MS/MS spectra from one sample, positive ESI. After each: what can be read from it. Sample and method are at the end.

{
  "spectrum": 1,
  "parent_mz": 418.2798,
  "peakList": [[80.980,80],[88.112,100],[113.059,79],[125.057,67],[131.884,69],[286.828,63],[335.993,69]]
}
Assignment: Ion formula probably C21H40NO7+. A better scan would help confirm this. Much of the strong signal is not assigned to this ion. The spectrum may be mixed. tR 4.6 min. CE 30.

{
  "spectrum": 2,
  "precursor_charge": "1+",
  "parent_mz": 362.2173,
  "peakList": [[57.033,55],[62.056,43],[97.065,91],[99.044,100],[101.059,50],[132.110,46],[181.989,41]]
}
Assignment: The ion is C17H32NO7+. A better scan would help confirm this. tR 4.6 min. CE 30.
Fragment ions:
- 101.059: C5H9O2+
- 99.044: C5H7O2+
- 97.065: C6H9O+
- 57.033: C3H5O+

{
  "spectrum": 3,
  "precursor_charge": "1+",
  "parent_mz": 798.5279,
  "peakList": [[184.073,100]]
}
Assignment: Ion formula probably C43H77NO10P+. tR 4.6 min. CE 30.
Fragment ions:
- 184.073: C5H15NO4P+

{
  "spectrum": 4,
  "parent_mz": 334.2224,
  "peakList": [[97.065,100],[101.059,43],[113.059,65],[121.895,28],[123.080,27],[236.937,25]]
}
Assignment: Likely formula C16H28O6 ([M+NH4]+, ion C16H32NO6+). The spectrum may be mixed. tR 4.6 min. CE 30.
Fragment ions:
- 123.080: C8H11O+
- 113.059: C6H9O2+
- 101.059: C5H9O2+
- 97.065: C6H9O+

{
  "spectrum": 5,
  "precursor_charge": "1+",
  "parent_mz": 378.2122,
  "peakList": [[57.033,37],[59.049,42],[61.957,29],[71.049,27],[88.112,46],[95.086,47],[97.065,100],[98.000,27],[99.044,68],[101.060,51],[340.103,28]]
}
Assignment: The ion is C17H32NO8+. A better scan would help confirm this. tR 4.6 min. CE 30.
Fragment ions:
- 101.060: C5H9O2+
- 99.044: C5H7O2+
- 98.000: C4H2O3+•
- 97.065: C6H9O+
- 95.086: C7H11+
- 71.049: C4H7O+
- 59.049: C3H7O+
- 57.033: C3H5O+

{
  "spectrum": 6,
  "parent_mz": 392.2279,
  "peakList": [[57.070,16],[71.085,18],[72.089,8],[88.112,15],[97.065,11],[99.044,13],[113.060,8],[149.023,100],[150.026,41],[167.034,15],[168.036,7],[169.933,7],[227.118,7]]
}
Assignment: Ion formula probably C18H34NO8+. This ion alone may not settle the call. The spectrum may be mixed. tR 4.6 min. CE 30.
Fragment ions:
- 167.034: C8H7O4+
- 149.023: C8H5O3+
- 113.060: C6H9O2+
- 99.044: C5H7O2+
- 97.065: C6H9O+
- 88.112: C5H14N+
- 71.085: C5H11+
- 57.070: C4H9+

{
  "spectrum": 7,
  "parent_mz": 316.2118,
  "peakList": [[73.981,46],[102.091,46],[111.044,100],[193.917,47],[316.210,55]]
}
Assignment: Ion formula probably C16H30NO5+. The spectrum may be mixed. tR 4.6 min. CE 30.
Fragment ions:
- 316.210: C16H30NO5+ (precursor)
- 111.044: C6H7O2+
- 102.091: C5H12NO+

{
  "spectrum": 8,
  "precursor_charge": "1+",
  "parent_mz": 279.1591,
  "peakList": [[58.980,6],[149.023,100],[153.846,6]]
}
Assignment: Likely formula C16H22O4 ([M+H]+, ion C16H23O4+). tR 4.6 min. CE 30.
Fragment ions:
- 149.023: C8H5O3+
Ranked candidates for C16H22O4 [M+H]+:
- Dibutyl phthalate, CCCCOC(=O)c1ccccc1C(=O)OCCCC (0.34)
- Diisobutyl phthalate, CC(C)COC(=O)c1ccccc1C(=O)OCC(C)C (0.05)
- Octyl hydrogen phthalate, CCCCCCCCOC(=O)c1ccccc1C(=O)O (0.04)
- other (0.57)

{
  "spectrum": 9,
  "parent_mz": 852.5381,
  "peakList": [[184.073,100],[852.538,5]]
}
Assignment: Ion formula probably C46H79NO11P+. tR 4.6 min. CE 30.
Fragment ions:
- 852.538: C46H79NO11P+ (precursor)
- 184.073: C5H15NO4P+

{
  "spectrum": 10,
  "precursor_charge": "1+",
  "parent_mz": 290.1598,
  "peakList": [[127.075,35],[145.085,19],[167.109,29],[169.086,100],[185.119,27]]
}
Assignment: Ion formula probably C13H24NO6+. tR 4.6 min. CE 30.
Fragment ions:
- 169.086: C9H13O3+
- 145.085: C7H13O3+
- 127.075: C7H11O2+

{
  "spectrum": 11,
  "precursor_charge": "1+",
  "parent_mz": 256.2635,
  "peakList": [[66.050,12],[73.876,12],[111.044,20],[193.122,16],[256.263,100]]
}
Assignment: Ion formula probably C16H34NO+. tR 4.6 min. CE 30.

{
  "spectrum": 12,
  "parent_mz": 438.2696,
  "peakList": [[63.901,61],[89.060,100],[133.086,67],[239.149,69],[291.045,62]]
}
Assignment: Ion formula probably C20H40NO9+. This ion alone may not settle the call. The spectrum may be mixed. tR 4.6 min. CE 30.
Fragment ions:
- 239.149: C10H23O6+
- 133.086: C6H13O3+
- 89.060: C4H9O2+

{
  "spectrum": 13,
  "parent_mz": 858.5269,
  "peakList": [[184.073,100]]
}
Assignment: Ion formula probably C46H78NNaO10P+. This ion alone may not settle the call. tR 4.6 min. CE 30.

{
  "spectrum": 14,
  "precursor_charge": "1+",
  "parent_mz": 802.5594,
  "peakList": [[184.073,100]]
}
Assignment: Ion formula probably C43H81NO10P+. tR 4.6 min. CE 30.
Fragment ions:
- 184.073: C5H15NO4P+

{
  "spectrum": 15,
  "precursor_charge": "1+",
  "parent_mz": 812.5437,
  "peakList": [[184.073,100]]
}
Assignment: Ion formula probably C44H79NO10P+. tR 4.6 min. CE 30.
Fragment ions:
- 184.073: C5H15NO4P+

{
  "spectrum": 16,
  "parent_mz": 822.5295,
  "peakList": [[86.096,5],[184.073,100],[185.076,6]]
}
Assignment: Ion formula probably C45H77NO10P+. tR 4.6 min. CE 30.
Fragment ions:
- 184.073: C5H15NO4P+
- 86.096: C5H12N+

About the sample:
Sample origin: Caenorhabditis elegans
Instrument: Thermo Orbitrap ID-X Tribrid
Medium: NGM plates with OP50, 51 mM NaCl
Time: day 1 adult
Material: whole worms (day 1 adults)
Method: positive mode lipidomics, C18
Genotype: wild type
This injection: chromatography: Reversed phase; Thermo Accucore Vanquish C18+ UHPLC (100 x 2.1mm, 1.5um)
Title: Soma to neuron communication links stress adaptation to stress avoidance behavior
